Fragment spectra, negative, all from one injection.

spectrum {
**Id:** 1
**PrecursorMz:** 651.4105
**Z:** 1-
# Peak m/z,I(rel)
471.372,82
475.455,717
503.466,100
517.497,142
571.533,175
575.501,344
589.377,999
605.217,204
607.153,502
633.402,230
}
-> Best ion formula, uncertain: C36H59O10-. RT 4174 s. CE 35.

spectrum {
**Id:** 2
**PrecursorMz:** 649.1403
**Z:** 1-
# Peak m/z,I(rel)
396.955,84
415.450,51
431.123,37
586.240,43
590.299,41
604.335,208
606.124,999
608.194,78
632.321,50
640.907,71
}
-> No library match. Candidate ion formulas, none certain: C29H29O17-, score 0.50. RT 4177 s. CE 35.

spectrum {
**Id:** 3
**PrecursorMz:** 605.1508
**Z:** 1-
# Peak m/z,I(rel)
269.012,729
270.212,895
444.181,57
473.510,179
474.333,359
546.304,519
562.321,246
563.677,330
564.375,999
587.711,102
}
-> Best ion formula, uncertain: C28H29O15-. This scan alone may not settle the call. Much of the strong signal is not assigned to this ion. RT 4180 s. CE 35.

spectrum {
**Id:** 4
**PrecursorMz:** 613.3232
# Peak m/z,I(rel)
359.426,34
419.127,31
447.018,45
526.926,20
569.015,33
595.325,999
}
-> Best ion formula, uncertain: C31H49O12-. This scan alone may not settle the call. Much of the strong signal is not assigned to this ion. RT 4176 s. CE 35.

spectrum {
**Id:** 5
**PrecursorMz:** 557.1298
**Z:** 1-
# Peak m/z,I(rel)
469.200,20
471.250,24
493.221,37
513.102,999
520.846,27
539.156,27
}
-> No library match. Candidate ion formulas, none certain: C27H25O13-, score 0.70. Top candidate: [M-H]- of C27H26O13. RT 4191 s. CE 35.

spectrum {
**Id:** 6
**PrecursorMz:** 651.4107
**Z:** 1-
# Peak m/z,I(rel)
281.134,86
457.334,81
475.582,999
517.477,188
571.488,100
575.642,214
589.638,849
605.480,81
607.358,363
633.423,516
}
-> Best ion formula, uncertain: C36H59O10-. Much of the strong signal is not assigned to this ion. RT 4171 s. CE 35.

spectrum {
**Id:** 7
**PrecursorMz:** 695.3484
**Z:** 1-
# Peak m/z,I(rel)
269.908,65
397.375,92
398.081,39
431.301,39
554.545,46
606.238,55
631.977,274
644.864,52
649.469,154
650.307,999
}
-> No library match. Candidate ion formulas, none certain: C27H60N4O10PS2-, score 0.19. RT 4159 s. CE 35.

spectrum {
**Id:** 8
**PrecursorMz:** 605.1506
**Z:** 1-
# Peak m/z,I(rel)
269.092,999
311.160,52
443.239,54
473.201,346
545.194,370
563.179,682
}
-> Best ion formula, uncertain: C28H29O15-. This scan alone may not settle the call. Much of the strong signal is not assigned to this ion. RT 4170 s. CE 35.

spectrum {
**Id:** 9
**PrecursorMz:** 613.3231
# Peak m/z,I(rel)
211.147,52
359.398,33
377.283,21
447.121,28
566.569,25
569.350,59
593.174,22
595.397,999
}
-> Best ion formula, uncertain: C31H49O12-. This scan alone may not settle the call. Much of the strong signal is not assigned to this ion. The spectrum may be mixed. RT 4175 s. CE 35.

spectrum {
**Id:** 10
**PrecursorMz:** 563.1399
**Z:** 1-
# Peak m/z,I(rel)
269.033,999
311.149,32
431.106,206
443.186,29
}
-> The ion is C26H27O14-. This scan alone may not settle the call. Much of the strong signal is not assigned to this ion. RT 4174 s. CE 35.

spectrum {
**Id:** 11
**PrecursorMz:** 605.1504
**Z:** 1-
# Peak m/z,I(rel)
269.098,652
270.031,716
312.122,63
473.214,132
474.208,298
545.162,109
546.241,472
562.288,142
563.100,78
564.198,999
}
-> Best ion formula, uncertain: C28H29O15-. Much of the strong signal is not assigned to this ion. RT 4183 s. CE 35.

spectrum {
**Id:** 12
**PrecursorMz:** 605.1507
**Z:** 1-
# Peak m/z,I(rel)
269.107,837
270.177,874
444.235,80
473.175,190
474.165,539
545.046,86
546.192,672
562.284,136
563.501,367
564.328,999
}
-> Best ion formula, uncertain: C28H29O15-. This scan alone may not settle the call. Much of the strong signal is not assigned to this ion. RT 4185 s. CE 35.

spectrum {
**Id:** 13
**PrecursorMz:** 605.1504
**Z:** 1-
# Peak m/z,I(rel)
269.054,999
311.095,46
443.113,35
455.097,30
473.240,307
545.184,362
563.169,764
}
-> Best ion formula, uncertain: C28H29O15-. This scan alone may not settle the call. Much of the strong signal is not assigned to this ion. RT 4150 s. CE 35.

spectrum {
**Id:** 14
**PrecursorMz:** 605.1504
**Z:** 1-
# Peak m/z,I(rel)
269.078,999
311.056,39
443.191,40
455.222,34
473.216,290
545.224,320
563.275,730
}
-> Best ion formula, uncertain: C28H29O15-. This scan alone may not settle the call. Much of the strong signal is not assigned to this ion. RT 4173 s. CE 35.

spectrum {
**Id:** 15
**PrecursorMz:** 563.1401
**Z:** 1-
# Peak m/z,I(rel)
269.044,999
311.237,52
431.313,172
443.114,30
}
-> The ion is C26H27O14-. This scan alone may not settle the call. RT 4196 s. CE 35.

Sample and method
Listed for the study as a whole: Petroselinum crispum, blank sample
Acquired on: LTQ-FT (Thermo Fisher Scientific)
Run details: tissue: shoot; organism: Petroselinum crispum; cultivar: Paramount; treatment: greenhouse grown
Project: LC-MS analysis of parsley
